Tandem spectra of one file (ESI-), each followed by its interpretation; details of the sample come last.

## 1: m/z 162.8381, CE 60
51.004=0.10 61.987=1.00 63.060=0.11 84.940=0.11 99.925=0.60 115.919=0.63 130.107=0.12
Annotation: Likely inorganic or metal-containing ion. Retention 7.9 min.

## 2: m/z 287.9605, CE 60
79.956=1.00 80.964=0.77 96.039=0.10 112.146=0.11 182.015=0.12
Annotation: Likely inorganic or metal-containing ion. Retention 3.1 min.

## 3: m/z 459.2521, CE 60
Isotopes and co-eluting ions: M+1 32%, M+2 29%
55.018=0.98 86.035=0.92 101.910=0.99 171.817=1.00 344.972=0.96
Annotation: Ion formula probably C24H40ClO6-. This ion alone may not settle the call. Some main peaks are unassigned, so the spectrum may be mixed. Retention 4.0 min.

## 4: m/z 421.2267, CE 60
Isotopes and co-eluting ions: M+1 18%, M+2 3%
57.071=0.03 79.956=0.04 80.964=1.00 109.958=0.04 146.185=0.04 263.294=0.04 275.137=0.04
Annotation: Tentatively Docusate, CCCCC(CC)COC(=O)CC(C(=O)OCC(CC)CCCC)S(=O)(=O)O (C20H38O7S, [M-H]-). Retention 12.3 min.

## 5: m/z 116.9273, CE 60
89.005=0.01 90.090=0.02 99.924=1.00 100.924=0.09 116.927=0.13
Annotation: Likely inorganic or metal-containing ion. Retention 5.8 min.

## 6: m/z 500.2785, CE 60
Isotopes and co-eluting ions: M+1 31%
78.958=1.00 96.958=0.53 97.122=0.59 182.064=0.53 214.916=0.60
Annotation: Ion formula probably C25H43NO7P-. Some main peaks are unassigned, so the spectrum may be mixed. Retention 6.6 min.

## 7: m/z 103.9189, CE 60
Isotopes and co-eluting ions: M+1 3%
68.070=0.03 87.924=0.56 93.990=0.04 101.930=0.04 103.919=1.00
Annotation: Likely inorganic or metal-containing ion. Retention 0.3 min.

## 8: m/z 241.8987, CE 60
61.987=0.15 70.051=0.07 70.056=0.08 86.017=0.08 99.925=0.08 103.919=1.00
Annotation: Likely inorganic or metal-containing ion. Retention 9.2 min.

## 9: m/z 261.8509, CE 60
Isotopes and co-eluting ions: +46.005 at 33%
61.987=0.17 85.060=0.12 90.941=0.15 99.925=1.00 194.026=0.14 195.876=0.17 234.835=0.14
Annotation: Likely inorganic or metal-containing ion. Retention 0.1 min.

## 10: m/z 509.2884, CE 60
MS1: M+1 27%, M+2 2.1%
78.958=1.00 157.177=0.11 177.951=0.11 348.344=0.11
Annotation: Ion formula probably C24H46O9P-. Retention 7.8 min.

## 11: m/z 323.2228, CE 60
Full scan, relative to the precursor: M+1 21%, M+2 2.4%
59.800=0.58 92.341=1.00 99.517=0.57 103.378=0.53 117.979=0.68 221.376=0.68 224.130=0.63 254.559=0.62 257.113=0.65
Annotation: Ion formula probably C19H31O4-. Some main peaks are unassigned, so the spectrum may be mixed. Retention 7.4 min.

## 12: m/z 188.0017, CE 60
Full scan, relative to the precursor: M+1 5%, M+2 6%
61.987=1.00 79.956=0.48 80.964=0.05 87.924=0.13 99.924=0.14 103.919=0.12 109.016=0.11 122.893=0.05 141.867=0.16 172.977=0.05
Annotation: Likely inorganic or metal-containing ion. Retention 2.1 min.

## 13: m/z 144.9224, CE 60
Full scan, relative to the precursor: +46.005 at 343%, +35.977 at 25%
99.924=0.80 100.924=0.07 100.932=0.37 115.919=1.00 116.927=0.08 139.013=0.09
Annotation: Likely inorganic or metal-containing ion. Retention 8.1 min.

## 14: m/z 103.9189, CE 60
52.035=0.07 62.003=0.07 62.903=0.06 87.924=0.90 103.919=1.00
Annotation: Likely inorganic or metal-containing ion. Retention 1.0 min.

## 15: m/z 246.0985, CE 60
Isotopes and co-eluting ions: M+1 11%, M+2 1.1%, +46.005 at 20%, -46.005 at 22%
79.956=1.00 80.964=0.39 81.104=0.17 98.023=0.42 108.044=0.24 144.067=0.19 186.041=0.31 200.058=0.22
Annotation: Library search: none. No formula scored well. Precursor loses C2H6O to 200.058. Small ions: 144.067 C6H10NO3-. Retention 2.7 min.

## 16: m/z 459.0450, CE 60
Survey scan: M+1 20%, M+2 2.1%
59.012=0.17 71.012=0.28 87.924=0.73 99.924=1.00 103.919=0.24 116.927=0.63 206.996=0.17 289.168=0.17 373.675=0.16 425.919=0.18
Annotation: Likely inorganic or metal-containing ion. Retention 1.5 min.

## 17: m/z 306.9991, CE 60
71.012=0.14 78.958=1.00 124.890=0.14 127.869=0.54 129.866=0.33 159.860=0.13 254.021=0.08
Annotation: Ion formula probably C6H13O10P2-. Some main peaks are unassigned, so the spectrum may be mixed. The spectrum may be mixed. Retention 1.4 min.

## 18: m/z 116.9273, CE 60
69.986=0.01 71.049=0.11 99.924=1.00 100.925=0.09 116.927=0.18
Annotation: Likely inorganic or metal-containing ion. Retention 3.1 min.

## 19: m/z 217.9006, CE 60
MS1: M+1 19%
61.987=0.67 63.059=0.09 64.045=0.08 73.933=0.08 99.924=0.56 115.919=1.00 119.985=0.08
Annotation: Likely inorganic or metal-containing ion. Retention 11.8 min.

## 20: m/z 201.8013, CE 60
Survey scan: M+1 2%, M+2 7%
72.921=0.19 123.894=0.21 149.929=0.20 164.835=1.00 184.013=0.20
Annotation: Likely inorganic or metal-containing ion. Retention 5.4 min.

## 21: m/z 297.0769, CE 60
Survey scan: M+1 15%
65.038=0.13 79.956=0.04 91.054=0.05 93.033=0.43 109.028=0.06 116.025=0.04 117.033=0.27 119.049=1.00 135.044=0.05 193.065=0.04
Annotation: Ion formula probably C17H13O5-. This ion alone may not settle the call. Retention 3.6 min.

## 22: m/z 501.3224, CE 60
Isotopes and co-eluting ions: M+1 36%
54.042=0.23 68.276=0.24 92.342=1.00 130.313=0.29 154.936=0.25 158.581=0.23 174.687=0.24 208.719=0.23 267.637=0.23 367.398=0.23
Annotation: Ion formula probably C30H45O6-. Some main peaks are unassigned, so the spectrum may be mixed. Retention 4.4 min.

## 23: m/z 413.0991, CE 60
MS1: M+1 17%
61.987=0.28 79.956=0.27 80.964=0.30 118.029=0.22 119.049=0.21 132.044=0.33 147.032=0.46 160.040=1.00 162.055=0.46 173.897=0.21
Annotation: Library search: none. Ranked ion formulas (unconfirmed): C20H22BrN4O- 0.20. Retention 3.1 min.

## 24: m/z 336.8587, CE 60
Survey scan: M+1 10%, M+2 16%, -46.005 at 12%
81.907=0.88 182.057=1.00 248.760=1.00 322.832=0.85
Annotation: Likely inorganic or metal-containing ion. Retention 9.4 min.

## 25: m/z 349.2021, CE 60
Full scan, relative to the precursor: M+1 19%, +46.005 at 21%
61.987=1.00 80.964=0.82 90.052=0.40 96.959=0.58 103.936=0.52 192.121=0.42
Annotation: Ion formula probably C20H29O5-. A better scan would help confirm this. Some main peaks are unassigned, so the spectrum may be mixed. Retention 3.7 min.

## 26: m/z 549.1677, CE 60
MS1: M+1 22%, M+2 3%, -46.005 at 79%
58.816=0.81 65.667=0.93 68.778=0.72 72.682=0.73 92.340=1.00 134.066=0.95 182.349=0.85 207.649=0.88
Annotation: Ion formula probably C19H33O18-. This ion alone may not settle the call. Some main peaks are unassigned, so the spectrum may be mixed. Retention 1.9 min.

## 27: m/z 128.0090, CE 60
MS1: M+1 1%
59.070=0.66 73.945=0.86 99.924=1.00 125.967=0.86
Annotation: Likely inorganic or metal-containing ion. Retention 9.5 min.

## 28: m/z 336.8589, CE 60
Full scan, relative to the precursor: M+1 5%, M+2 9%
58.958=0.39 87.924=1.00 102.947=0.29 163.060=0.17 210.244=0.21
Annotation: Likely inorganic or metal-containing ion. Retention 5.8 min.

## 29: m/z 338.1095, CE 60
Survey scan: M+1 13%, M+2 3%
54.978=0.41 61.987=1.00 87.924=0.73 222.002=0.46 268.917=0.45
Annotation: Ion formula probably C12H20NO10-. Some main peaks are unassigned, so the spectrum may be mixed. Retention 1.6 min.

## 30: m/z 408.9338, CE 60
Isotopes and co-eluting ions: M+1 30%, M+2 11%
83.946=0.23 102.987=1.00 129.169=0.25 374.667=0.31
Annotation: Likely inorganic or metal-containing ion. Retention 1.1 min.

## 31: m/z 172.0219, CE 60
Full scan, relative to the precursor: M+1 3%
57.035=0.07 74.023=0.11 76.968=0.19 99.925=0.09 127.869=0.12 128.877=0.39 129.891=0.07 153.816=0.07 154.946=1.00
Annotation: Likely inorganic or metal-containing ion. Retention 1.2 min.

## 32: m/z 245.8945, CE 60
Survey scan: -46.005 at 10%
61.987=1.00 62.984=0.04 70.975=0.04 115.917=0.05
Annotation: Likely inorganic or metal-containing ion. Retention 5.8 min.

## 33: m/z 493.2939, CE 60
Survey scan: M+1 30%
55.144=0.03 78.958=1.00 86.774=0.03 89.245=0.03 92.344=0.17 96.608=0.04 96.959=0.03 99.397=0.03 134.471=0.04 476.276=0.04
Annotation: Ion formula probably C24H46O8P-. Retention 9.4 min.

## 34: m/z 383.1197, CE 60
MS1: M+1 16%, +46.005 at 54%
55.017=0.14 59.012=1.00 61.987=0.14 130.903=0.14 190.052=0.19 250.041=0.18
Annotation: Ion formula probably C14H23O12-. Some main peaks are unassigned, so the spectrum may be mixed. Retention 1.6 min.

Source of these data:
Sample origin: Rattus norvegicus
Mass spectrometer: Thermo Q Exactive Orbitrap
Preparation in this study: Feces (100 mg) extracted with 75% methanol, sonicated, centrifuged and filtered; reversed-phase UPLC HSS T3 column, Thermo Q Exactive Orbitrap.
Health: healthy control
Treatment: normal saline (control)
Material: feces
Run details: sample source: normal saline; duration: 2 weeks
Data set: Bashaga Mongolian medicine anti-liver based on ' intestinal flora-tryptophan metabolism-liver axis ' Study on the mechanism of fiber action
